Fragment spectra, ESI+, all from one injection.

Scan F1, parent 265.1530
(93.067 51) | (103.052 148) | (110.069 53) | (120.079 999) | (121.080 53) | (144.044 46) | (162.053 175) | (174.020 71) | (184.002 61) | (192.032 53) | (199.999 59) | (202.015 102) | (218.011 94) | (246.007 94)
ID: Likely Phenylalanylvaline, CC(C)C(NC(=O)C(N)Cc1ccccc1)C(=O)O or a close isomer (C14H20N2O3, [M+H]+). Class: Carboxylic acids and derivatives. A better scan would help confirm this. Retention time: 1.5 min.
Possible structures for C14H20N2O3 [M+H]+ (probability): Phenylalanylvaline, CC(C)C(NC(=O)C(N)Cc1ccccc1)C(=O)O 74% | not listed 26%

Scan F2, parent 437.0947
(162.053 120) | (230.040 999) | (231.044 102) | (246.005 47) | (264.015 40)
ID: Tentative composition C20H18N2NaO8+. Retention time: 1.6 min.

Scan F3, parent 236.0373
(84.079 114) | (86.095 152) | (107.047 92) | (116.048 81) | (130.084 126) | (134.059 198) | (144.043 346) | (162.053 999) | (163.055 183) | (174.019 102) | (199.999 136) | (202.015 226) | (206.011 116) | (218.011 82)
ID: Fragments with one fitting formula: 116.048 C8H6N+. Formula candidates: C11H10NO3S+, score 0.25. Retention time: 1.6 min.

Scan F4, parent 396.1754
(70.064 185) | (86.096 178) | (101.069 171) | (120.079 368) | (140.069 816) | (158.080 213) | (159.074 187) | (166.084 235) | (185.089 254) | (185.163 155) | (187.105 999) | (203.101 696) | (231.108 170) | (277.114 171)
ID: Assigned ions: 203.101 C8H15N2O4+, 187.105 C8H15N2O3+, 140.069 C7H10NO2+. Likely Thr-Glu-Phe, CC(O)C(N)C(=O)NC(CCC(=O)O)C(=O)NC(Cc1ccccc1)C(=O)O or a close isomer (C18H25N3O7, [M+H]+). Retention time: 1.8 min.
Possible structures for C18H25N3O7 [M+H]+ (probability): Thr-Glu-Phe, CC(O)C(N)C(=O)NC(CCC(=O)O)C(=O)NC(Cc1ccccc1)C(=O)O 75% | not listed 25%

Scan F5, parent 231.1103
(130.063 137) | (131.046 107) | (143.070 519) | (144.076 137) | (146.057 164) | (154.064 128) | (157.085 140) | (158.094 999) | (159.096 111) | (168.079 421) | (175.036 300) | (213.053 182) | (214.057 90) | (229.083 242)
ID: Tentatively Tetrahydroharman-3-carboxylic acid, CC1NC(C(=O)O)Cc2c1[nH]c1ccccc21 (C13H14N2O2, [M+H]+). Class: Harmala alkaloids. Retention time: 1.8 min.
Possible structures for C13H14N2O2 [M+H]+ (probability): Tetrahydroharman-3-carboxylic acid, CC1NC(C(=O)O)Cc2c1[nH]c1ccccc21 70% | CC1c2c([nH]c3ccccc23)CNC1C(=O)O 4% | not listed 26%

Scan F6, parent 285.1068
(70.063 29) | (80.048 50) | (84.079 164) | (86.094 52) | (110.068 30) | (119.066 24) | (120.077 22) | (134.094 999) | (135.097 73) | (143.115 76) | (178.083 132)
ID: Fragments with one fitting formula: 86.094 C5H12N+, 84.079 C5H10N+. Formula candidates: C12H17N2O6+, score 0.64. The first would be C12H16N2O6 as [M+H]+. Retention time: 1.9 min.

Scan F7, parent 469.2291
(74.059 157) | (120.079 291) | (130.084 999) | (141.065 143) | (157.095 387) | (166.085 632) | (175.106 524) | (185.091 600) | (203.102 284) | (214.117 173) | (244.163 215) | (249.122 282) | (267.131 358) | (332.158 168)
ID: Fragments with one fitting formula: 74.059 C3H8NO+. Formula candidates: C26H33N2O6+, score 0.10. Retention time: 2.1 min.

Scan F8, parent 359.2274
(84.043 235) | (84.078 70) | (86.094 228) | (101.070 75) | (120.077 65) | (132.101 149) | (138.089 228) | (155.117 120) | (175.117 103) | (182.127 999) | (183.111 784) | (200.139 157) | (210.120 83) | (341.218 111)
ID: Tentatively Gln-Val-Leu, CC(C)CC(NC(=O)C(NC(=O)C(N)CCC(N)=O)C(C)C)C(=O)O or a related isomer (C16H30N4O5, [M+H]+). Retention time: 2.1 min.
Possible structures for C16H30N4O5 [M+H]+ (probability): Gln-Val-Leu, CC(C)CC(NC(=O)C(NC(=O)C(N)CCC(N)=O)C(C)C)C(=O)O 37% | Gln-Val-Ile, CCC(C)C(NC(=O)C(NC(=O)C(N)CCC(N)=O)C(C)C)C(=O)O 11% | not listed 52%

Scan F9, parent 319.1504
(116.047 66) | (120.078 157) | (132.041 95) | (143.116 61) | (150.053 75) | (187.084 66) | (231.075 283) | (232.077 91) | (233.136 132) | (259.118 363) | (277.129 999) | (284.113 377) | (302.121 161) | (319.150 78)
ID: Mass differences fit NH3 to 302.121, H2O + NH3 to 284.113. Tentative composition C14H19N6O3+. A better scan would help confirm this. Retention time: 2.1 min.

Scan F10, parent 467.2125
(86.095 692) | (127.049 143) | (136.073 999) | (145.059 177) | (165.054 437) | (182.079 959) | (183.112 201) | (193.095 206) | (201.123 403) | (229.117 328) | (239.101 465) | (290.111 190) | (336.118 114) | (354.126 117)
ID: Ion C21H31N4O8+, likely [M+H]+ of C21H30N4O8; structure open. A better scan would help confirm this. Retention time: 2.2 min.
Possible structures for C21H30N4O8 [M+H]+ (probability): CC(N)C(=O)NC(CCC(=O)O)C(=O)NC(C(=O)NC(Cc1ccccc1)C(=O)O)C(C)O 17% | not listed 83%

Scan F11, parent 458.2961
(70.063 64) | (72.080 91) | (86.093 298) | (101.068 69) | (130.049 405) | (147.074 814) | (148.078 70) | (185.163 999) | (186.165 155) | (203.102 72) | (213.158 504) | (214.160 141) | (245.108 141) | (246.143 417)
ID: Fragment formulas: 246.143 C10H20N3O4+, 213.158 C11H21N2O2+, 185.163 C10H21N2O+, 147.074 C5H11N2O3+, 130.049 C5H8NO3+, 72.080 C4H10N+. Tentatively CCC(C)C(NC(=O)C(NC(=O)C(N)C(C)C)C(C)C)C(=O)NC(CCC(N)=O)C(=O)O or a related isomer (C21H39N5O6, [M+H]+). Retention time: 2.2 min.

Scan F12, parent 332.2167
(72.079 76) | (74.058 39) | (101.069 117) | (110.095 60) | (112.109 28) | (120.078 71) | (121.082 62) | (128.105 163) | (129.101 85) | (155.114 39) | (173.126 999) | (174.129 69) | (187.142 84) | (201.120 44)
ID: Fragments: 173.126 C8H17N2O2+, 128.105 C7H14NO+. Ion C15H30N3O5+, likely [M+H]+ of C15H29N3O5; structure open. Class: Carboxylic acids and derivatives. Retention time: 2.3 min.
Possible structures for C15H29N3O5 [M+H]+ (probability): Thr-Val-Ile, CCC(C)C(NC(=O)C(NC(=O)C(N)C(C)O)C(C)C)C(=O)O 19% | Thr-Val-Leu, CC(C)CC(NC(=O)C(NC(=O)C(N)C(C)O)C(C)C)C(=O)O 17% | not listed 64%

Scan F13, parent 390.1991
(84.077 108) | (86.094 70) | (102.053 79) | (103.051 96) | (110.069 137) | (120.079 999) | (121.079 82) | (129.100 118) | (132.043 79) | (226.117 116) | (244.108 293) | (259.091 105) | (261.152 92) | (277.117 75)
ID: Tentative composition C18H29N3NaO5+. This ion alone may not settle the call. Retention time: 2.3 min.

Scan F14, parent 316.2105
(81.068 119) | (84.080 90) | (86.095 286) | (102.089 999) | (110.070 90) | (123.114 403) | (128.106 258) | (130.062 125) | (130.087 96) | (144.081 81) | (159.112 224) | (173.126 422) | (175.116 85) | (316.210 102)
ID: Tentative composition C16H30NO5+. Retention time: 2.3 min.
Possible structures for C16H29NO5 [M+H]+ (probability): COC(=O)CCC(=O)OCCN1C(C)(C)CC(O)CC1(C)C 24% | CC1(C)CC(OC(=O)CCCC(=O)O)CC(C)(C)N1CCO (in silico) 5% | C=C(CC(=O)OC)OOCCN1C(C)(C)CC(O)CC1(C)C 4% | not listed 67%

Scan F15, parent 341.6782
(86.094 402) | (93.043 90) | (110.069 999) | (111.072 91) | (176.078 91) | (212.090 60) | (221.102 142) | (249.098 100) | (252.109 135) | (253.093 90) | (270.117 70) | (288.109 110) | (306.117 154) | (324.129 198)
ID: Fragments with one fitting formula: 86.094 C5H12N+. Retention time: 2.3 min.

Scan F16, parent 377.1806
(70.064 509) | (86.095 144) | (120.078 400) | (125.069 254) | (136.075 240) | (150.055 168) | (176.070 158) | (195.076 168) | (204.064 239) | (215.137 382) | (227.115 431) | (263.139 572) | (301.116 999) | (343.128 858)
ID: Tentatively Asn-Pro-Phe, NC(=O)CC(N)C(=O)N1CCCC1C(=O)NC(Cc1ccccc1)C(=O)O or a related isomer (C18H24N4O5, [M+H]+). Retention time: 2.4 min.
Possible structures for C18H24N4O5 [M+H]+ (probability): Asn-Pro-Phe, NC(=O)CC(N)C(=O)N1CCCC1C(=O)NC(Cc1ccccc1)C(=O)O 67% | not listed 33%

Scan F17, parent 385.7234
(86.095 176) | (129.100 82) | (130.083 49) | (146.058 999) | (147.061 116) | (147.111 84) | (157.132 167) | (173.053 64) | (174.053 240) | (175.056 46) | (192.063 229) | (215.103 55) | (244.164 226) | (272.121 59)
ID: Fragments with one fitting formula: 173.053 C6H9N2O4+, 86.095 C5H12N+. Retention time: 2.5 min.

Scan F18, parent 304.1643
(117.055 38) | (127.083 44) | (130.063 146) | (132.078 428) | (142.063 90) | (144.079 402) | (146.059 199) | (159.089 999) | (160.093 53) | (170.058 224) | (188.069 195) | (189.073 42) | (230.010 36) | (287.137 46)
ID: Likely tryptophylvaline, CC(C)C(NC(=O)C(N)Cc1c[nH]c2ccccc12)C(=O)O or a close isomer (C16H21N3O3, [M+H]+). Class: Carboxylic acids and derivatives. Retention time: 2.5 min.
Possible structures for C16H21N3O3 [M+H]+ (probability): tryptophylvaline, CC(C)C(NC(=O)C(N)Cc1c[nH]c2ccccc12)C(=O)O 71% | not listed 29%

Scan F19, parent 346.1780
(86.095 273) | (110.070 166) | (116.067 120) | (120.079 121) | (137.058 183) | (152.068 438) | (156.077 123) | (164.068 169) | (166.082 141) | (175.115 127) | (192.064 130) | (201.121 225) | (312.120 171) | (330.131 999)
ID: Fragments with one fitting formula: 86.095 C5H12N+. Retention time: 2.6 min.

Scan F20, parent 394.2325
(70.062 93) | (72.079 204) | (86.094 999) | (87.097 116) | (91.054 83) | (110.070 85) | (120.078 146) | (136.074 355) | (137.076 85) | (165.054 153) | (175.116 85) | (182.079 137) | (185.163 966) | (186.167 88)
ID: Main product ions: 185.163 C10H21N2O+, 136.074 C8H10NO+, 86.094 C5H12N+, 72.079 C4H10N+. Tentatively Val-Ile-Tyr, CCC(C)C(NC(=O)C(N)C(C)C)C(=O)NC(Cc1ccc(O)cc1)C(=O)O or a related isomer (C20H31N3O5, [M+H]+). Class: Polypeptides. Retention time: 2.6 min.

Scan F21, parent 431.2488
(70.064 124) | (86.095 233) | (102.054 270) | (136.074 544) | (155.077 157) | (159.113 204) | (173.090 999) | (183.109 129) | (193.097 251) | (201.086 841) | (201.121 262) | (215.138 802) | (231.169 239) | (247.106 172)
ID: Ion C19H35N4O7+, likely [M+H]+ of C19H34N4O7; structure open. A better scan would help confirm this. Retention time: 2.6 min.

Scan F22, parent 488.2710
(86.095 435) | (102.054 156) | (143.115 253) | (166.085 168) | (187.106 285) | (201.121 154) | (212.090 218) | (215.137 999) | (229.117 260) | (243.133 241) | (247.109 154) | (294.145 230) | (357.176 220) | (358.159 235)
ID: Fragments with one fitting formula: 102.054 C4H8NO2+, 86.095 C5H12N+. Retention time: 2.7 min.

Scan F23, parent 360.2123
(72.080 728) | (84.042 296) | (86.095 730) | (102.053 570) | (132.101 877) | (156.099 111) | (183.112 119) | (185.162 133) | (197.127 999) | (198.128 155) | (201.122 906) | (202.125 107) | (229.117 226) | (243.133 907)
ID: Fragment formulas: 243.133 C11H19N2O4+, 201.122 C9H17N2O3+, 197.127 C10H17N2O2+, 132.101 C6H14NO2+, 86.095 C5H12N+, 72.080 C4H10N+. Tentatively Glu-Leu-Val, CC(C)CC(NC(=O)C(N)CCC(=O)O)C(=O)NC(C(=O)O)C(C)C or a related isomer (C16H29N3O6, [M+H]+). Retention time: 2.7 min.
Possible structures for C16H29N3O6 [M+H]+ (probability): Val-Glu-Leu, CC(C)CC(NC(=O)C(CCC(=O)O)NC(=O)C(N)C(C)C)C(=O)O 11% | Glu-Leu-Val, CC(C)CC(NC(=O)C(N)CCC(=O)O)C(=O)NC(C(=O)O)C(C)C 6% | Val-Glu-Ile, CCC(C)C(NC(=O)C(CCC(=O)O)NC(=O)C(N)C(C)C)C(=O)O 6% | Glu-Val-Leu, CC(C)CC(NC(=O)C(NC(=O)C(N)CCC(=O)O)C(C)C)C(=O)O 4% | Glu-Ile-Val, CCC(C)C(NC(=O)C(N)CCC(=O)O)C(=O)NC(C(=O)O)C(C)C 3% | not listed 70%

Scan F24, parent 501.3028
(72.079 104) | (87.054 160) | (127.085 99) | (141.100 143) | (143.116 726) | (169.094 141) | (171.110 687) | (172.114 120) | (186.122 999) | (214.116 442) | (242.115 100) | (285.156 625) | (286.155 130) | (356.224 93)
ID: Tentative composition C22H41N6O7+. A better scan would help confirm this. Retention time: 2.7 min.

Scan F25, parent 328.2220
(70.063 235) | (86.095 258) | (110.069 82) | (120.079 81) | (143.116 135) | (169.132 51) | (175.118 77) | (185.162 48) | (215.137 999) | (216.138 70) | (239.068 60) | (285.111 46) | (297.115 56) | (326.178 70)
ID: Tentatively Ile-Pro-Val, CCC(C)C(N)C(=O)N1CCCC1C(=O)NC(C(=O)O)C(C)C or a related isomer (C16H29N3O4, [M+H]+). Retention time: 2.7 min.
Possible structures for C16H29N3O4 [M+H]+ (probability): Leu-Pro-Val, CC(C)CC(N)C(=O)N1CCCC1C(=O)NC(C(=O)O)C(C)C 27% | Ile-Pro-Val, CCC(C)C(N)C(=O)N1CCCC1C(=O)NC(C(=O)O)C(C)C 23% | not listed 50%

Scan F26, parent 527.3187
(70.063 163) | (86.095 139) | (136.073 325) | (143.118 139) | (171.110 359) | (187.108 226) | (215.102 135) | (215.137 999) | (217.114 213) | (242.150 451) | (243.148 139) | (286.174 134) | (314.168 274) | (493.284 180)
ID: Fragments with one fitting formula: 143.118 C7H15N2O+, 86.095 C5H12N+, 70.063 C4H8N+. Retention time: 2.7 min.

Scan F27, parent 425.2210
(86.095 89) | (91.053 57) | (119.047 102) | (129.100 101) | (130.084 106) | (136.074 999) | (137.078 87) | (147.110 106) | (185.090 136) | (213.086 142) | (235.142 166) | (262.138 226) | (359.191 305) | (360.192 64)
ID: Fragments with one fitting formula: 147.110 C6H15N2O2+, 86.095 C5H12N+. Retention time: 2.7 min.

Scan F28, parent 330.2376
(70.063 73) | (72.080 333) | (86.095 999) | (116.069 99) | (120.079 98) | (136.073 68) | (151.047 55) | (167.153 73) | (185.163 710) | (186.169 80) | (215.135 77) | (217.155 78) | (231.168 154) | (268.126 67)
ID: Ion C16H32N3O4+, likely [M+H]+ of C16H31N3O4; structure open. Retention time: 2.7 min.
Possible structures for C16H31N3O4 [M+H]+ (probability): Leu-Val-Val, CC(C)CC(N)C(=O)NC(C(=O)NC(C(=O)O)C(C)C)C(C)C 11% | Ile-Val-Val, CCC(C)C(N)C(=O)NC(C(=O)NC(C(=O)O)C(C)C)C(C)C 5% | Val-Ile-Val, CCC(C)C(NC(=O)C(N)C(C)C)C(=O)NC(C(=O)O)C(C)C 5% | Val-Leu-Val, CC(C)CC(NC(=O)C(N)C(C)C)C(=O)NC(C(=O)O)C(C)C 3% | not listed 76%

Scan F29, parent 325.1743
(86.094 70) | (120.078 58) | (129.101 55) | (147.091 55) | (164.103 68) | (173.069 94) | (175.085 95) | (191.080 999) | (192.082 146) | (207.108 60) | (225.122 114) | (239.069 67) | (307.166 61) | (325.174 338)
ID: Formula candidates: C16H25N2O5+, score 0.78. The first would be C16H24N2O5 as [M+H]+. Assuming C16H25N2O5+: fragment formulas: 225.122 C11H17N2O3+, 191.080 C10H11N2O2+, 175.085 C10H11N2O+. Retention time: 2.7 min.

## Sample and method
Sample origin: Mus musculus
Mass spectrometer: maXis
Health: unhealthy (Salmonella infected)
Method: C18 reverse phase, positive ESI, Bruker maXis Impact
Extract: 50% methanol
Sex: female
Treatment: Salmonella infection
Material: feces
Time: day 11
Project: SEED - Mouse Fecal Samples
MassIVE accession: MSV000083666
